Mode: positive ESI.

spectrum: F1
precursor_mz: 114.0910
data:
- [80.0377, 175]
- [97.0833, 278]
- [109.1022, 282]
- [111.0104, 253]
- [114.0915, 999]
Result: Best ion formula, uncertain: C6H12NO+. tR 305 s.

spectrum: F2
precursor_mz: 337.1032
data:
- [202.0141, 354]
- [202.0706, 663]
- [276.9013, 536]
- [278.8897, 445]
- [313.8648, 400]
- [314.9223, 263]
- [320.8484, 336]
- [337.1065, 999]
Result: Best ion formula, uncertain: C18H18NaO5+. Another ion of the same compound would help confirm this. Some main peaks are unassigned, so the spectrum may be mixed. tR 306 s.

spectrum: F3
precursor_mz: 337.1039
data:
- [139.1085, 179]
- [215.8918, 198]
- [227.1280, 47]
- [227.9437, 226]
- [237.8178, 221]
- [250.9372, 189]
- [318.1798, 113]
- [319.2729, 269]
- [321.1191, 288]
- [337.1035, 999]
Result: Best ion formula, uncertain: C18H18NaO5+. Another ion of the same compound would help confirm this. Some main peaks are unassigned, so the spectrum may be mixed. tR 308 s.

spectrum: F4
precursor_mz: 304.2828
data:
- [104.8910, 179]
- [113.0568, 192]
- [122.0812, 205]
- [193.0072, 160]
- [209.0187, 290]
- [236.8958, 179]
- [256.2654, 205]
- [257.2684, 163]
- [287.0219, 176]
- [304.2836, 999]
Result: Best ion formula, uncertain: C17H38NO3+. A better scan would help confirm this. tR 313 s.

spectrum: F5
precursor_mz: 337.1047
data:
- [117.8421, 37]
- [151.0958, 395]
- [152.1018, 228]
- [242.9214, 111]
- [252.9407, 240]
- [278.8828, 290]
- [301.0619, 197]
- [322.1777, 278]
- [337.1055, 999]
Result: Best ion formula, uncertain: C18H18NaO5+. Another ion of the same compound would help confirm this. tR 316 s.

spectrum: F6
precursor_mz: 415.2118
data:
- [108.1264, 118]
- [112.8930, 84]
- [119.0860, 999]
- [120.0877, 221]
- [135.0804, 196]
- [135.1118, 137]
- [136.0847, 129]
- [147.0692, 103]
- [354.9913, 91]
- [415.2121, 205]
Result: Ion C24H31O6+, likely [M+H]+ of C24H30O6; structure open. Estimated probability 0.79. tR 322 s.
Peaks: 119.0860 = C9H11+; 135.0804 = C9H11O+; 415.2121 = C24H31O6+ precursor

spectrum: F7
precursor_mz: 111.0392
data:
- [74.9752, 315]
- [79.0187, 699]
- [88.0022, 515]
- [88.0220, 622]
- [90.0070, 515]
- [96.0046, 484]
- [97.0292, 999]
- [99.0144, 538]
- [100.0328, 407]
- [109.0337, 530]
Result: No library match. Formula: undetermined. tR 336 s.

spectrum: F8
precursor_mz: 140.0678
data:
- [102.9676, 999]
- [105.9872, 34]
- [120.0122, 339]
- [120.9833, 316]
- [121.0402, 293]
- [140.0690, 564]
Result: Best ion formula, uncertain: C5H11NNaO2+. Another ion of the same compound would help confirm this. Some main peaks are unassigned, so the spectrum may be mixed. tR 338 s.

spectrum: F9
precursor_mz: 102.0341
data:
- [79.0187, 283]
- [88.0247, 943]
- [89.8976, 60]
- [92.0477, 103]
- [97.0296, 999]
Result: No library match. Formula: undetermined. tR 340 s.

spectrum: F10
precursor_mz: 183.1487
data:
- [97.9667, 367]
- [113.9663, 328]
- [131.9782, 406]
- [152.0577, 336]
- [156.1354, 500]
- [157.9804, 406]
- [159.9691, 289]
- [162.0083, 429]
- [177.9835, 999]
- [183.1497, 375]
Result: Ion formula C10H19N2O+; adduct and structure open. A better scan would help confirm this. Some main peaks are unassigned, so the spectrum may be mixed. tR 359 s.

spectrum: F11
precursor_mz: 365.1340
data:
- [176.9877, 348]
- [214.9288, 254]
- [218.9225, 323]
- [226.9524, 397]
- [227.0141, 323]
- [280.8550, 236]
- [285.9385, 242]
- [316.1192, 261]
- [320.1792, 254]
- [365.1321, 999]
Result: Best ion formula, uncertain: C20H22NaO5+. Another ion of the same compound would help confirm this. Some main peaks are unassigned, so the spectrum may be mixed. tR 382 s.

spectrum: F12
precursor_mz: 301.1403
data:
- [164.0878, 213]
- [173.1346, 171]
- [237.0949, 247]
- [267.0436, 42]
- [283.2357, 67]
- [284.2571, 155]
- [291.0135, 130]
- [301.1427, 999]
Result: Best ion formula, uncertain: C16H22NaO4+. A better scan would help confirm this. tR 389 s.

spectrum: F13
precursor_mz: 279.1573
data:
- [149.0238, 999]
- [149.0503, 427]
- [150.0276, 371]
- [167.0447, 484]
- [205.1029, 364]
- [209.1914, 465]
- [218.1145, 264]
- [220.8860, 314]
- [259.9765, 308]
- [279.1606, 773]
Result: Ion formula C16H23O4+; adduct and structure open. A better scan would help confirm this. Some main peaks are unassigned, so the spectrum may be mixed. tR 389 s.

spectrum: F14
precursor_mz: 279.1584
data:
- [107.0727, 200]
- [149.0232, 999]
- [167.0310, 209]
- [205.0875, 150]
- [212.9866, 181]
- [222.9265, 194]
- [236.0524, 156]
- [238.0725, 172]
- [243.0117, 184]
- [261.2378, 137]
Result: Ion C16H23O4+, likely [M+H]+ of C16H22O4; structure open. Some main peaks are unassigned, so the spectrum may be mixed. tR 390 s.

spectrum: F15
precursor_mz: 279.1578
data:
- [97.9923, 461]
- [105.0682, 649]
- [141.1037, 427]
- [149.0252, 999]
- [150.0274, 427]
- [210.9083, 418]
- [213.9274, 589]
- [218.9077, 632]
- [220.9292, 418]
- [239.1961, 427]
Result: Ion formula C16H23O4+; adduct and structure open. A better scan would help confirm this. Some main peaks are unassigned, so the spectrum may be mixed. tR 393 s.

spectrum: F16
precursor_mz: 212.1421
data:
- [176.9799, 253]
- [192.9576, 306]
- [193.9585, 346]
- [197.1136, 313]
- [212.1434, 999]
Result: Ion formula C15H18N+; adduct and structure open. A better scan would help confirm this. Some main peaks are unassigned, so the spectrum may be mixed. tR 396 s.

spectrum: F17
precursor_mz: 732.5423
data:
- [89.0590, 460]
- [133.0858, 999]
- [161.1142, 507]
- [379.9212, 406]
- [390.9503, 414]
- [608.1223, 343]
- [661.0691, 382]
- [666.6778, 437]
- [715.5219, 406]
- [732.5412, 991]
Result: Best ion formula, uncertain: C36H78NO13+. A better scan would help confirm this. Some main peaks are unassigned, so the spectrum may be mixed. tR 409 s.

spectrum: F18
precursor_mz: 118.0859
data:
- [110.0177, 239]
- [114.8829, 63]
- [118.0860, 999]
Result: Best ion formula, uncertain: C5H12NO2+. A better scan would help confirm this. tR 410 s.

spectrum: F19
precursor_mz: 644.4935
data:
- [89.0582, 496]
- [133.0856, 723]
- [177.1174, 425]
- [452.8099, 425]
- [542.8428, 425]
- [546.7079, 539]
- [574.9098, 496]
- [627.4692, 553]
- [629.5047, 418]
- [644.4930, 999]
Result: Tentatively CCCCCCCCCCCCOCCOCCOCCOCCOCCOCCOCCOCCOCCOCCO or a related isomer (C32H66O11, [M+NH4]+). Some main peaks are unassigned, so the spectrum may be mixed. tR 410 s.

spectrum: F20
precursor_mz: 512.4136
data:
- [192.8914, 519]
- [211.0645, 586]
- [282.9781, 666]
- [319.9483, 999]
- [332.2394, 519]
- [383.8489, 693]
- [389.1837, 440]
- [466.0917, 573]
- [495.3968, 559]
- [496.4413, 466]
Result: Best ion formula, uncertain: C26H58NO8+. A better scan would help confirm this. Some main peaks are unassigned, so the spectrum may be mixed. tR 414 s.

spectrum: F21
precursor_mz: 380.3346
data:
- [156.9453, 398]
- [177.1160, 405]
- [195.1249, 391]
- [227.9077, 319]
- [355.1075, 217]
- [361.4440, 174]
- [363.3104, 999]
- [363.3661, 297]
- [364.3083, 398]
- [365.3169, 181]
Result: Best ion formula, uncertain: C20H46NO5+. A better scan would help confirm this. tR 415 s.

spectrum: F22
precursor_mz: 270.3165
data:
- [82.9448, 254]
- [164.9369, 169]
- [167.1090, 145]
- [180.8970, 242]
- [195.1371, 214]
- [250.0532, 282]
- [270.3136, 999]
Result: Best ion formula, uncertain: C18H40N+. A better scan would help confirm this. tR 417 s.

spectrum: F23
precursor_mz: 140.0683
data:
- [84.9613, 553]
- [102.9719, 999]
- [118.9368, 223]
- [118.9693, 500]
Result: Best ion formula, uncertain: C5H11NNaO2+. Another ion of the same compound would help confirm this. Some main peaks are unassigned, so the spectrum may be mixed. tR 427 s.

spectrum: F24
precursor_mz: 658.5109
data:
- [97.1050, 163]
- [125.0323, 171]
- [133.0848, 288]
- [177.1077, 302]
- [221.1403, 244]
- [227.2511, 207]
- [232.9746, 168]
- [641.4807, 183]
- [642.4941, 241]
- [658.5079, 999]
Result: Best ion formula, uncertain: C33H72NO11+. tR 430 s.

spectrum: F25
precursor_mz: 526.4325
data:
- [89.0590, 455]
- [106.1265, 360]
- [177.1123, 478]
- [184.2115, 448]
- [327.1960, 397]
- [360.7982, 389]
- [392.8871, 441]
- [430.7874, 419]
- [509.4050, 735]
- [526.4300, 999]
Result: Best ion formula, uncertain: C27H60NO8+. A better scan would help confirm this. Some main peaks are unassigned, so the spectrum may be mixed. tR 433 s.

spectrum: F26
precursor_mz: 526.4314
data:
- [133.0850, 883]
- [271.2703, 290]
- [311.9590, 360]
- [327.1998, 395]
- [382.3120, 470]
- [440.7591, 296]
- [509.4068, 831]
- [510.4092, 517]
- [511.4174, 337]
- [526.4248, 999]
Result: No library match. Formula: undetermined. Neutral losses: NH3 to 509.4068. tR 435 s.

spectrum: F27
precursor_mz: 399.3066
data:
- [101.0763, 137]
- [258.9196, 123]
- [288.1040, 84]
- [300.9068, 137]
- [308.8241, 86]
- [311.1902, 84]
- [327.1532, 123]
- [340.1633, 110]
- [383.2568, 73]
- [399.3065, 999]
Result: Best ion formula, uncertain: C21H44NaO5+. Another ion of the same compound would help confirm this. tR 437 s.

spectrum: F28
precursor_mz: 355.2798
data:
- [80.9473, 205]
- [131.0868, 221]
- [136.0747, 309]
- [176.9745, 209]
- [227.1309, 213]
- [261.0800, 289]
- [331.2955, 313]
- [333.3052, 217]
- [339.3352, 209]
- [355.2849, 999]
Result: Best ion formula, uncertain: C19H40NaO4+. Another ion of the same compound would help confirm this. Some main peaks are unassigned, so the spectrum may be mixed. tR 437 s.

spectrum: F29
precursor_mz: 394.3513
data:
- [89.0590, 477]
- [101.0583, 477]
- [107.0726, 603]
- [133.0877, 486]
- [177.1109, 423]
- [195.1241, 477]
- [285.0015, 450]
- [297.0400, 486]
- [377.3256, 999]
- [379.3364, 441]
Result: Ion formula C21H48NO5+; adduct and structure open. A better scan would help confirm this. tR 438 s.

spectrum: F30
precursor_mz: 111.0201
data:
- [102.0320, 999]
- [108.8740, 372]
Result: Best ion formula, uncertain: C2H8O3P+. A better scan would help confirm this. tR 453 s.

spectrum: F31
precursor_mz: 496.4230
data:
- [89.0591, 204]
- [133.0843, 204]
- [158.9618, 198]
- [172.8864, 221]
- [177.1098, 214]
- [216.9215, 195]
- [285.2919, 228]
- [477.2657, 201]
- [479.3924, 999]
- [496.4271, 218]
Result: Best ion formula, uncertain: C26H58NO7+. Some main peaks are unassigned, so the spectrum may be mixed. tR 455 s.

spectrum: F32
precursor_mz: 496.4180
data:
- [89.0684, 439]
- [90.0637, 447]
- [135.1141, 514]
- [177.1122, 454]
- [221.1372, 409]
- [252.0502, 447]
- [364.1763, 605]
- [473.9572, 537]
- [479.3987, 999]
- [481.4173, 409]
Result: Best ion formula, uncertain: C26H58NO7+. A better scan would help confirm this. Some main peaks are unassigned, so the spectrum may be mixed. tR 457 s.

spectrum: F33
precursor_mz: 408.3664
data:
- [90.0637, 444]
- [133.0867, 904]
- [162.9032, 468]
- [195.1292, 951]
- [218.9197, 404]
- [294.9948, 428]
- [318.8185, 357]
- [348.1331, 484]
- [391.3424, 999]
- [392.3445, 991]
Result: Best ion formula, uncertain: C22H50NO5+. A better scan would help confirm this. Some main peaks are unassigned, so the spectrum may be mixed. tR 458 s.

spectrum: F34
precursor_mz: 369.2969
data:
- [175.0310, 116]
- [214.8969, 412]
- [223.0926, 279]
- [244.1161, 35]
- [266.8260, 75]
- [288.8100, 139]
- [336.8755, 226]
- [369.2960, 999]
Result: Best ion formula, uncertain: C20H42NaO4+. Another ion of the same compound would help confirm this. Some main peaks are unassigned, so the spectrum may be mixed. tR 460 s.

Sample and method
Mass spectrometer: maXis
Run type: blank
Method: C18 positive ESI, maXis Q-TOF
Title: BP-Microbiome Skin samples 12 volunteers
